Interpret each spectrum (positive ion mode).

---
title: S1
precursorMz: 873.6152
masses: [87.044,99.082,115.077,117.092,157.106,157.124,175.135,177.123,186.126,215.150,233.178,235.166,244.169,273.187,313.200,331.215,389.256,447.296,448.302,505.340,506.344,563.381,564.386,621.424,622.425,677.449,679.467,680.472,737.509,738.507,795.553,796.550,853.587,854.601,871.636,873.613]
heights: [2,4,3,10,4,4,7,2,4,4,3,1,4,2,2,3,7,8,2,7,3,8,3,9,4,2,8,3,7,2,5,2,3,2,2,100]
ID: Fragments with one fitting formula: 157.124 C9H17O2+, 87.044 C4H7O2+. Elutes at 10.3 min.

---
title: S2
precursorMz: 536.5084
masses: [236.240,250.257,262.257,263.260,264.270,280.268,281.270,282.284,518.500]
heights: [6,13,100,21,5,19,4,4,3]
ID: Best ion formula, uncertain: C34H66NO3+. This scan alone may not settle the call. Some main peaks are unassigned, so the spectrum may be mixed. Elutes at 10.4 min.

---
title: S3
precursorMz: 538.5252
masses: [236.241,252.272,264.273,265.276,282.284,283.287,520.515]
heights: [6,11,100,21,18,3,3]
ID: The ion is C34H68NO3+. This scan alone may not settle the call. Some main peaks are unassigned, so the spectrum may be mixed. Elutes at 10.8 min.

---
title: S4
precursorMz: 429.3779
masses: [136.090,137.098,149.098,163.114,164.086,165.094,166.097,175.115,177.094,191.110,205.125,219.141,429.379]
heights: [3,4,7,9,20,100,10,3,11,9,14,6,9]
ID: Best ion formula, uncertain: C29H49O2+. This scan alone may not settle the call. Some main peaks are unassigned, so the spectrum may be mixed. Elutes at 10.6 min.

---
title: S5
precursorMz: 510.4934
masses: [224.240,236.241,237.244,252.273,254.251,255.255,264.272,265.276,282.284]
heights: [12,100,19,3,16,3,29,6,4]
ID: The ion is C32H64NO3+. This scan alone may not settle the call. Some main peaks are unassigned, so the spectrum may be mixed. Elutes at 10.3 min.

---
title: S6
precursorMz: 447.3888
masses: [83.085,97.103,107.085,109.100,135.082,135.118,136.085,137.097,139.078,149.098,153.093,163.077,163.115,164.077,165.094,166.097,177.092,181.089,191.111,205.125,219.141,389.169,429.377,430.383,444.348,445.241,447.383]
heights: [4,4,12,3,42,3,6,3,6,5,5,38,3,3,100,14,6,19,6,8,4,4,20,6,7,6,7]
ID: Best ion formula, uncertain: C29H51O3+. Another ion of the same compound would help confirm this. Some main peaks are unassigned, so the spectrum may be mixed. Elutes at 10.5 min.

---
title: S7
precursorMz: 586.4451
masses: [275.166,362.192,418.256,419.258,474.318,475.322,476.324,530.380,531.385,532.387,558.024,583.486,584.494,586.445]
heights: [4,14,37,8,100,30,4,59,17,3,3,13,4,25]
label: [null,"C20H29NO3P+","C24H37NO3P+",null,"C28H45NO3P+",null,null,"C32H53NO3P+ (loss of C4H8)",null,null,null,null,null,"C36H61NO3P+ (precursor)"]
ID: Likely formula C36H60NO3P ([M+H]+, ion C36H61NO3P+). Class: Benzene and substituted derivatives. Elutes at 10.8 min.
Candidates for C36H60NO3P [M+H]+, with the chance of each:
- CCCCN(CCCC)P(=O)(Oc1ccc(C(C)(C)C)cc1C(C)(C)C)Oc1ccc(C(C)(C)C)cc1C(C)(C)C (in silico), p=0.11
- CC(C)(C)c1cc(C(C)(C)C)c(OP(N)(=O)Oc2c(C(C)(C)C)cc(C(C)(C)C)cc2C(C)(C)C)c(C(C)(C)C)c1 (in silico), p=0.03
- none of these, p=0.86

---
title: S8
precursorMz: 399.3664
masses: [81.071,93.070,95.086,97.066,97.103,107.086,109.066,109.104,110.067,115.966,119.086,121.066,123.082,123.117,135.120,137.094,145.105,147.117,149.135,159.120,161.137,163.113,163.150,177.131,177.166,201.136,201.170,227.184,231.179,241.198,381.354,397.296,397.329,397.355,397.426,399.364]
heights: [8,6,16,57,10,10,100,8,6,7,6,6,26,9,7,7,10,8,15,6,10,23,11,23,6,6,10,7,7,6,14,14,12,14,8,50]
label: ["C6H9+","C7H9+","C7H11+","C6H9O+",null,"C8H11+","C7H9O+",null,null,null,"C9H11+","C8H9O+","C8H11O+","C9H15+",null,null,null,"C11H15+",null,null,null,"C11H15O+","C12H19+",null,null,null,null,null,null,"C18H25+","C28H45+ (loss of H2O)",null,null,null,null,"C28H47O+ (precursor)"]
ID: Likely formula C28H46O ([M+H]+, ion C28H47O+). Class: Steroids and steroid derivatives. This scan alone may not settle the call. Elutes at 10.5 min.
Candidates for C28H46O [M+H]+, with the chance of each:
- campest-4-en-3-one, CC(C)C(C)CCC(C)C1CCC2C3CCC4=CC(=O)CCC4(C)C3CCC12C, p=0.19
- CCC(C)CCCC(C)C1CCC2C3CCC4=CC(=O)CCC4(C)C3CCC12C, p=0.08
- CC(C)CCCC(C)C1CCC2C3C(C)CC4=CC(=O)CCC4(C)C3CCC12C, p=0.03
- CC(C)CCCC(C)C1CCC2C3CC=C4CC(C)(O)C=CC4(C)C3CCC12C, p=0.03
- none of these, p=0.67

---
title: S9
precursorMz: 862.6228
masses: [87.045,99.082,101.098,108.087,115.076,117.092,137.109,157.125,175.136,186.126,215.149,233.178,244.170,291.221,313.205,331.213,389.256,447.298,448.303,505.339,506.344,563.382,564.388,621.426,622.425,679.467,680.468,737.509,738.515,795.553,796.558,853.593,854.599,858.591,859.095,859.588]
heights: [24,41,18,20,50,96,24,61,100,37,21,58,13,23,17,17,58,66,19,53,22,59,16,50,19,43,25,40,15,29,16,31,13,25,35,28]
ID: Fragments with one fitting formula: 137.109 C8H13N2+, 87.045 C4H7O2+. Elutes at 10.3 min.

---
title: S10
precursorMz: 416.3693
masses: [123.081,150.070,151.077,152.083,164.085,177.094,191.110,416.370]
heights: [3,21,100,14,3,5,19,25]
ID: Formula candidates: C24H50NO4+ 0.11. Elutes at 10.4 min.

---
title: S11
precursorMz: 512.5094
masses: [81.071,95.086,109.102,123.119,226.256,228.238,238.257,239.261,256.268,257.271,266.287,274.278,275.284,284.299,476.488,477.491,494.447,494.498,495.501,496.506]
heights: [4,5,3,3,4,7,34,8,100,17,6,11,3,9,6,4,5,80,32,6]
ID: The ion is C32H66NO3+. Some main peaks are unassigned, so the spectrum may be mixed. Elutes at 10.5 min.

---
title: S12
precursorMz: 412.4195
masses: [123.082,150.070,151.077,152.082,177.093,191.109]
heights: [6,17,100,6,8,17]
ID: Formula candidates: C26H54NO2+ 0.58. The first would be C26H53NO2 as [M+H]+. Elutes at 10.4 min.

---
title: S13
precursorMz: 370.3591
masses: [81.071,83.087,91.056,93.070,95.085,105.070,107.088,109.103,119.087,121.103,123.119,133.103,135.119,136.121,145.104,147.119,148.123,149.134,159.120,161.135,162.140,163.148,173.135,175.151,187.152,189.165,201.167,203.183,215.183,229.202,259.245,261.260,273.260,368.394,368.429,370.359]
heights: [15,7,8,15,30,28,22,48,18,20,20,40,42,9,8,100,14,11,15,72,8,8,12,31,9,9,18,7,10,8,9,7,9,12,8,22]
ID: Best ion formula, uncertain: C27H45+. What was isolated is the M+1 isotope of that ion. Elutes at 10.5 min.

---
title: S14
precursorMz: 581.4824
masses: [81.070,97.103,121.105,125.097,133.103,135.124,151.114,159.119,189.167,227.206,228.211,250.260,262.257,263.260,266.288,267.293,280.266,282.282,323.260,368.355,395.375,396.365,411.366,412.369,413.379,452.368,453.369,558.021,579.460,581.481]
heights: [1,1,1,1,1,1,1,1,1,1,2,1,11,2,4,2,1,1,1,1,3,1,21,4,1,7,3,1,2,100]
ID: Best ion formula, uncertain: C33H66NaO6+. Another ion of the same compound would help confirm this. Elutes at 10.6 min.

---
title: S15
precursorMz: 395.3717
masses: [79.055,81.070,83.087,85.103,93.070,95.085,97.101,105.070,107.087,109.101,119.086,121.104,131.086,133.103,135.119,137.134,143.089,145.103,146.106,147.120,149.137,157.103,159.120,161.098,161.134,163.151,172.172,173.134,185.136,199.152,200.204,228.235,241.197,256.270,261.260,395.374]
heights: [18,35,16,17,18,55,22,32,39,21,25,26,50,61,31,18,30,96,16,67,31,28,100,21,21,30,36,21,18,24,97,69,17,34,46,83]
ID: Fragments with one fitting formula: 137.134 C10H17+, 135.119 C10H15+, 107.087 C8H11+, 97.101 C7H13+, 83.087 C6H11+. Elutes at 10.3 min.

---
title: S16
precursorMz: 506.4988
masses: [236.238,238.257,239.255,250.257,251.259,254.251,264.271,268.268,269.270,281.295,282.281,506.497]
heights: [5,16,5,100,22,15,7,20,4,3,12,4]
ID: Best ion formula, uncertain: C33H64NO2+. This scan alone may not settle the call. Some main peaks are unassigned, so the spectrum may be mixed. Elutes at 10.6 min.

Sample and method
Organism or sample type: Homo sapiens
Acquired on: maXis
Preparation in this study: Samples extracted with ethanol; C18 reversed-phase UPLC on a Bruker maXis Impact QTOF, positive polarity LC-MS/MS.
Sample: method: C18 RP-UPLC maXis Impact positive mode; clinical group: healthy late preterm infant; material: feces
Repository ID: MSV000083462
